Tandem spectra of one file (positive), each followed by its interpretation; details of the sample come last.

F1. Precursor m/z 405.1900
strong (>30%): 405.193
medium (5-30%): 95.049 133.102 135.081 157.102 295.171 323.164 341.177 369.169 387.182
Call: Likely formula C22H28O7 ([M+H]+, ion C22H29O7+). Confidence 0.81. Retention time: 6.4 min.
Annotated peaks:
  405.193 = C22H29O7+ (precursor)
  387.182 = C22H27O6+ (H2O lost)
  369.169 = C22H25O5+ (2 H2O lost)
  323.164 = C21H23O3+ (CH6O4 lost)
  295.171 = C20H23O2+
  157.102 = C12H13+
  135.081 = C9H11O+
  133.102 = C10H13+
  95.049 = C6H7O+

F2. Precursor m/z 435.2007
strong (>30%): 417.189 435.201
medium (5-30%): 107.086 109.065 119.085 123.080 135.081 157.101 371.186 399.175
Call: Likely formula C23H30O8 ([M+H]+, ion C23H31O8+). Confidence 0.83. Retention time: 6.6 min.
Annotated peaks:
  435.201 = C23H31O8+ (precursor)
  371.186 = C22H27O5+ (CH2O2 + H2O lost)
  157.101 = C12H13+
  135.081 = C9H11O+
  123.080 = C8H11O+
  119.085 = C9H11+
  109.065 = C7H9O+
  107.086 = C8H11+

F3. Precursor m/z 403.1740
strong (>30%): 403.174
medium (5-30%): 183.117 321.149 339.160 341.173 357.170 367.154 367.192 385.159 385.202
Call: Ion formula probably C22H27O7+. This scan alone may not settle the call. Confidence 0.76. Retention time: 6.3 min.
Annotated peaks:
  403.174 = C22H27O7+ (precursor)
  367.154 = C22H23O5+ (2 H2O lost)
  357.170 = C21H25O5+ (CH2O2 lost)
  339.160 = C21H23O4+ (CH2O2 + H2O lost)
  321.149 = C21H21O3+ (CH6O4 lost)
  183.117 = C14H15+

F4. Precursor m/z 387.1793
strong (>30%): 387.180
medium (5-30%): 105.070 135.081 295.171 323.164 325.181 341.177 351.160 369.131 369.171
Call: Ion formula C22H27O6+; adduct and structure open. Confidence 0.97. Retention time: 6.2 min.
Annotated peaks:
  387.180 = C22H27O6+ (precursor)
  351.160 = C22H23O4+ (2 H2O lost)
  325.181 = C21H25O3+ (CH2O3 lost)
  323.164 = C21H23O3+ (CH2O2 + H2O lost)
  135.081 = C9H11O+
  105.070 = C8H9+

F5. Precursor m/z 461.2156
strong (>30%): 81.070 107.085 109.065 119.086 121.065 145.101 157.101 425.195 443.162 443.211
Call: Ion formula probably C25H33O8+. Confidence 0.79. Retention time: 6.3 min.
Annotated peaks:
  425.195 = C25H29O6+ (2 H2O lost)
  157.101 = C12H13+
  145.101 = C11H13+
  121.065 = C8H9O+
  119.086 = C9H11+
  109.065 = C7H9O+
  107.085 = C8H11+
  81.070 = C6H9+

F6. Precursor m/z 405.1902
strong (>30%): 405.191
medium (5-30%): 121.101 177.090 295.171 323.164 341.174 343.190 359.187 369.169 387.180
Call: Likely formula C22H28O7 ([M+H]+, ion C22H29O7+). Confidence 0.85. Retention time: 6.3 min.
Annotated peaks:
  405.191 = C22H29O7+ (precursor)
  387.180 = C22H27O6+ (H2O lost)
  369.169 = C22H25O5+ (2 H2O lost)
  343.190 = C21H27O4+ (CH2O3 lost)
  341.174 = C21H25O4+ (CH2O2 + H2O lost)
  323.164 = C21H23O3+ (CH6O4 lost)
  121.101 = C9H13+

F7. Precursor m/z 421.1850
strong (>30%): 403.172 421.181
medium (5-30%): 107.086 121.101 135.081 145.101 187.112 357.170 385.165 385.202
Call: Neutral losses: 2 H2O to 385.165, CH2O2 + H2O to 357.170. Small ions: 145.101 C11H13+, 135.081 C9H11O+, 121.101 C9H13+, 107.086 C8H11+. Retention time: 6.2 min.

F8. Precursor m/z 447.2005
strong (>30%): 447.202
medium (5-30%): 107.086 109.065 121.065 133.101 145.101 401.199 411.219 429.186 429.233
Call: Ion formula C24H31O8+; adduct and structure open. Confidence 0.93. Retention time: 6.6 min.
Annotated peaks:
  447.202 = C24H31O8+ (precursor)
  145.101 = C11H13+
  133.101 = C10H13+
  121.065 = C8H9O+
  109.065 = C7H9O+
  107.086 = C8H11+

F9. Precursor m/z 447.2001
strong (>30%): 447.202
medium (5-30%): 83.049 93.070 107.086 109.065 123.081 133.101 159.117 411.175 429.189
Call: Ion formula probably C24H31O8+. Confidence 0.79. Retention time: 6.2 min.
Annotated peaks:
  447.202 = C24H31O8+ (precursor)
  159.117 = C12H15+
  133.101 = C10H13+
  123.081 = C8H11O+
  109.065 = C7H9O+
  107.086 = C8H11+
  93.070 = C7H9+
  83.049 = C5H7O+

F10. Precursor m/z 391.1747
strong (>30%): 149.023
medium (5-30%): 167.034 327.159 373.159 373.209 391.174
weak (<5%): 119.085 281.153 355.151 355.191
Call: Likely formula C21H26O7 ([M+H]+, ion C21H27O7+). Confidence 0.80. Retention time: 6.3 min.
Annotated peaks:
  391.174 = C21H27O7+ (precursor)
  327.159 = C20H23O4+ (CH2O2 + H2O lost)
  167.034 = C8H7O4+
  149.023 = C8H5O3+

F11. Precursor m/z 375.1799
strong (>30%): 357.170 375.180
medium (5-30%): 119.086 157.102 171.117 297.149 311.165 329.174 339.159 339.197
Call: Likely formula C21H26O6 ([M+H]+, ion C21H27O6+). Confidence 0.83. Retention time: 6.5 min.
Annotated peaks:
  375.180 = C21H27O6+ (precursor)
  357.170 = C21H25O5+ (H2O lost)
  339.159 = C21H23O4+ (2 H2O lost)
  329.174 = C20H25O4+ (CH2O2 lost)
  297.149 = C19H21O3+ (C2H6O3 lost)
  171.117 = C13H15+
  157.102 = C12H13+
  119.086 = C9H11+

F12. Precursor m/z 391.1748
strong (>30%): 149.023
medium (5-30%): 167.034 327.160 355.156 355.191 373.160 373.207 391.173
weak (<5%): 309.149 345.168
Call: Likely formula C21H26O7 ([M+H]+, ion C21H27O7+). Confidence 0.73. Retention time: 6.6 min.
Annotated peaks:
  391.173 = C21H27O7+ (precursor)
  327.160 = C20H23O4+ (CH2O2 + H2O lost)
  309.149 = C20H21O3+ (CH6O4 lost)
  167.034 = C8H7O4+
  149.023 = C8H5O3+
Structure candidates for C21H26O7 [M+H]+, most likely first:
  Salvinorin B, COC(=O)C1CC(O)C(=O)C2C1(C)CCC1C(=O)OC(c3ccoc3)CC12C 0.24
  C=C1CC23CC1(O)CCC2C12C=COC(O1)C(C)(C(=O)OC)C2C3C(=O)OC 0.10
  CCOC(=O)C1CC(O)CC2C1C1CC3(OC(c4ccoc4)CC23C)C(=O)O1 0.06
  other 0.60

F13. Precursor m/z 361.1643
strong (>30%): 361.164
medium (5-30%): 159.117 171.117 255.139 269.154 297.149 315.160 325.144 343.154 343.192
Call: Likely formula C20H24O6 ([M+H]+, ion C20H25O6+). Confidence 0.85. Retention time: 6.4 min.
Annotated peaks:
  361.164 = C20H25O6+ (precursor)
  343.154 = C20H23O5+ (H2O lost)
  325.144 = C20H21O4+ (2 H2O lost)
  297.149 = C19H21O3+ (CH2O2 + H2O lost)
  269.154 = C18H21O2+ (C2H4O4 lost)
  255.139 = C17H19O2+
  171.117 = C13H15+
  159.117 = C12H15+

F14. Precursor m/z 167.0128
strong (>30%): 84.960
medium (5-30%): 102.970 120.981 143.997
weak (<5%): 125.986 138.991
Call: Likely inorganic or metal-containing ion. Confidence 0.80. Retention time: 6.5 min.

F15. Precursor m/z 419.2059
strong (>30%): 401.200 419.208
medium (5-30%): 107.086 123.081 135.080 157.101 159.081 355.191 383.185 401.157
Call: Ion formula C23H31O7+; adduct and structure open. Confidence 0.96. Retention time: 6.5 min.
Annotated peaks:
  419.208 = C23H31O7+ (precursor)
  383.185 = C23H27O5+ (2 H2O lost)
  355.191 = C22H27O4+ (CH2O2 + H2O lost)
  159.081 = C11H11O+
  157.101 = C12H13+
  135.080 = C9H11O+
  123.081 = C8H11O+
  107.086 = C8H11+

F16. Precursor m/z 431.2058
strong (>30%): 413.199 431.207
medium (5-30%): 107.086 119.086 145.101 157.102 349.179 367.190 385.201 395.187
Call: Ion formula probably C25H27N4O3+. Confidence 0.56. Retention time: 6.5 min.
Annotated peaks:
  431.207 = C25H27N4O3+ (precursor)
  395.187 = C25H23N4O+ (2 H2O lost)
  385.201 = C24H25N4O+ (CH2O2 lost)
  367.190 = C21H25N3O3+•
  349.179 = C23H25O3+ (C2H2N4 lost)
  157.102 = C12H13+
  145.101 = C11H13+
  119.086 = C9H11+
  107.086 = C8H11+

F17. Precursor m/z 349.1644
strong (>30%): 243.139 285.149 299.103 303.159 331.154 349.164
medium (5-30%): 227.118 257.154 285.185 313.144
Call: Ion formula C19H25O6+; adduct and structure open. Confidence 0.99. Retention time: 6.5 min.
Annotated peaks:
  349.164 = C19H25O6+ (precursor)
  331.154 = C19H23O5+ (H2O lost)
  313.144 = C19H21O4+ (2 H2O lost)
  303.159 = C18H23O4+ (CH2O2 lost)
  285.149 = C18H21O3+ (CH2O2 + H2O lost)
  257.154 = C17H21O2+ (C2H4O4 lost)
  243.139 = C16H19O2+

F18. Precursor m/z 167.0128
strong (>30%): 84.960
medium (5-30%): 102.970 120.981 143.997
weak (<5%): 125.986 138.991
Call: Likely inorganic or metal-containing ion. Confidence 0.80. Retention time: 6.6 min.

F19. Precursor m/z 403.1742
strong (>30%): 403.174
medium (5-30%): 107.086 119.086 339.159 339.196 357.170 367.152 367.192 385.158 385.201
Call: Ion formula probably C22H27O7+. Confidence 0.69. Retention time: 6.6 min.
Annotated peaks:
  403.174 = C22H27O7+ (precursor)
  357.170 = C21H25O5+ (CH2O2 lost)
  339.159 = C21H23O4+ (CH2O2 + H2O lost)
  119.086 = C9H11+
  107.086 = C8H11+

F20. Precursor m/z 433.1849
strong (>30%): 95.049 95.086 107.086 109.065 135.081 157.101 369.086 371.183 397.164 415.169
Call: Neutral losses: 2 H2O to 397.164. Small ions: 157.101 C12H13+, 135.081 C9H11O+, 109.065 C7H9O+, 107.086 C8H11+, 95.086 C7H11+, 95.049 C6H7O+. Retention time: 6.2 min.

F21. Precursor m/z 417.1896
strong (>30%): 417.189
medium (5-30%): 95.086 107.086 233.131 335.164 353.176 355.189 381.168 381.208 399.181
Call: Ion formula probably C23H29O7+. Confidence 0.83. Retention time: 6.5 min.
Annotated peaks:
  417.189 = C23H29O7+ (precursor)
  399.181 = C23H27O6+ (H2O lost)
  355.189 = C22H27O4+ (CH2O3 lost)
  353.176 = C22H25O4+ (CH2O2 + H2O lost)
  335.164 = C22H23O3+ (CH6O4 lost)
  107.086 = C8H11+
  95.086 = C7H11+

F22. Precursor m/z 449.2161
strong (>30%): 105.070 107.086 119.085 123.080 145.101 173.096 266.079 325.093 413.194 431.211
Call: Ion formula probably C24H33O8+. Confidence 0.82. Retention time: 6.4 min.
Annotated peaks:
  413.194 = C24H29O6+ (2 H2O lost)
  325.093 = C15H17O8+
  266.079 = C13H14O6+•
  173.096 = C12H13O+
  145.101 = C11H13+
  123.080 = C8H11O+
  119.085 = C9H11+
  107.086 = C8H11+
  105.070 = C8H9+

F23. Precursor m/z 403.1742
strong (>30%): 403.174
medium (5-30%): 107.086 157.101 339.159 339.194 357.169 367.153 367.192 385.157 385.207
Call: Ion formula C22H27O7+; adduct and structure open. This scan alone may not settle the call. Confidence 0.96. Retention time: 6.5 min.
Annotated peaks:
  403.174 = C22H27O7+ (precursor)
  367.153 = C22H23O5+ (2 H2O lost)
  357.169 = C21H25O5+ (CH2O2 lost)
  339.159 = C21H23O4+ (CH2O2 + H2O lost)
  157.101 = C12H13+
  107.086 = C8H11+

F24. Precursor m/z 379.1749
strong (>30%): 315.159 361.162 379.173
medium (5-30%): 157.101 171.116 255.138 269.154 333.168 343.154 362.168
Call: Likely formula C20H26O7 ([M+H]+, ion C20H27O7+). Confidence 0.93. Retention time: 6.7 min.
Annotated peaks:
  379.173 = C20H27O7+ (precursor)
  343.154 = C20H23O5+ (2 H2O lost)
  315.159 = C19H23O4+ (CH2O2 + H2O lost)
  269.154 = C18H21O2+
  255.138 = C17H19O2+
  171.116 = C13H15+
  157.101 = C12H13+

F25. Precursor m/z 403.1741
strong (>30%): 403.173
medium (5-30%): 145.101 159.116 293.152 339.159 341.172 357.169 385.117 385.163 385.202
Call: Ion formula probably C22H27O7+. Confidence 0.85. Retention time: 6.2 min.
Annotated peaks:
  403.173 = C22H27O7+ (precursor)
  357.169 = C21H25O5+ (CH2O2 lost)
  339.159 = C21H23O4+ (CH2O2 + H2O lost)
  159.116 = C12H15+
  145.101 = C11H13+

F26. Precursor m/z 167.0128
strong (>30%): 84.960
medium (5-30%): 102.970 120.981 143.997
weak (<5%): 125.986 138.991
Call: Likely inorganic or metal-containing ion. Confidence 0.80. Retention time: 6.3 min.

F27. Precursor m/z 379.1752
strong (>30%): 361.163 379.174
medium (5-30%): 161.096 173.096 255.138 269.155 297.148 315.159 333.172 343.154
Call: Likely formula C20H26O7 ([M+H]+, ion C20H27O7+). Confidence 0.92. Retention time: 6.2 min.
Annotated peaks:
  379.174 = C20H27O7+ (precursor)
  343.154 = C20H23O5+ (2 H2O lost)
  315.159 = C19H23O4+ (CH2O2 + H2O lost)
  297.148 = C19H21O3+ (CH6O4 lost)
  255.138 = C17H19O2+
  173.096 = C12H13O+
  161.096 = C11H13O+

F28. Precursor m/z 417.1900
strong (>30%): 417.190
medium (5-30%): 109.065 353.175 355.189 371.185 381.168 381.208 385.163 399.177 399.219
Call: Ion formula C23H29O7+; adduct and structure open. This scan alone may not settle the call. Confidence 0.97. Retention time: 6.6 min.
Annotated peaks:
  417.190 = C23H29O7+ (precursor)
  385.163 = C22H25O6+ (CH4O lost)
  371.185 = C22H27O5+ (CH2O2 lost)
  355.189 = C22H27O4+ (CH2O3 lost)
  353.175 = C22H25O4+ (CH2O2 + H2O lost)
  109.065 = C7H9O+

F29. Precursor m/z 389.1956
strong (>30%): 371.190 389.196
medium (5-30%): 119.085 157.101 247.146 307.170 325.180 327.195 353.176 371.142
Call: Likely formula C22H28O6 ([M+H]+, ion C22H29O6+). Confidence 0.76. Retention time: 6.6 min.
Annotated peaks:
  389.196 = C22H29O6+ (precursor)
  353.176 = C22H25O4+ (2 H2O lost)
  327.195 = C21H27O3+ (CH2O3 lost)
  325.180 = C21H25O3+ (CH2O2 + H2O lost)
  307.170 = C21H23O2+ (CH6O4 lost)
  157.101 = C12H13+
  119.085 = C9H11+

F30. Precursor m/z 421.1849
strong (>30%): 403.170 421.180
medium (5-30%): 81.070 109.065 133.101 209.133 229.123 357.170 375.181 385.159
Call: Neutral losses: CH2O2 + H2O to 357.170. Small ions: 133.101 C10H13+, 109.065 C7H9O+, 81.070 C6H9+. Retention time: 6.3 min.

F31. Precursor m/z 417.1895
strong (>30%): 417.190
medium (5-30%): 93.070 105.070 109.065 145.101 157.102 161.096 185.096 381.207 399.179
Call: Ion formula probably C23H29O7+. Confidence 0.54. Retention time: 6.4 min.
Annotated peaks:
  417.190 = C23H29O7+ (precursor)
  399.179 = C23H27O6+ (H2O lost)
  185.096 = C13H13O+
  161.096 = C11H13O+
  157.102 = C12H13+
  145.101 = C11H13+
  109.065 = C7H9O+
  105.070 = C8H9+
  93.070 = C7H9+

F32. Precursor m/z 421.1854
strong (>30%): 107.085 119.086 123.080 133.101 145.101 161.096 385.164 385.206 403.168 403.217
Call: Neutral losses: 2 H2O to 385.164. Small ions: 145.101 C11H13+, 133.101 C10H13+, 123.080 C8H11O+, 119.086 C9H11+, 107.085 C8H11+. Retention time: 6.5 min.

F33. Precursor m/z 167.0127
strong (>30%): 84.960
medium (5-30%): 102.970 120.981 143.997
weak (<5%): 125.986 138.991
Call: Likely inorganic or metal-containing ion. Confidence 0.80. Retention time: 6.2 min.

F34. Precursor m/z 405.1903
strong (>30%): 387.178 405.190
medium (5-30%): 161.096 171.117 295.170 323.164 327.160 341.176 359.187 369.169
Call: Likely formula C22H28O7 ([M+H]+, ion C22H29O7+). Confidence 0.85. Retention time: 6.5 min.
Annotated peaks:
  405.190 = C22H29O7+ (precursor)
  369.169 = C22H25O5+ (2 H2O lost)
  341.176 = C21H25O4+ (CH2O2 + H2O lost)
  327.160 = C20H23O4+ (C2H6O3 lost)
  323.164 = C21H23O3+ (CH6O4 lost)
  295.170 = C20H23O2+
  171.117 = C13H15+
  161.096 = C11H13O+

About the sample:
Source given for the study: environmental samples
Acquired on: Q Exactive
Method: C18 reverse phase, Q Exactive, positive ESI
Extract: solid phase extraction (PPL), methanol
Setting: oxycline
Material: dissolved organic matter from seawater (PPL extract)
Title: Lab ETNP 2017 and 2018
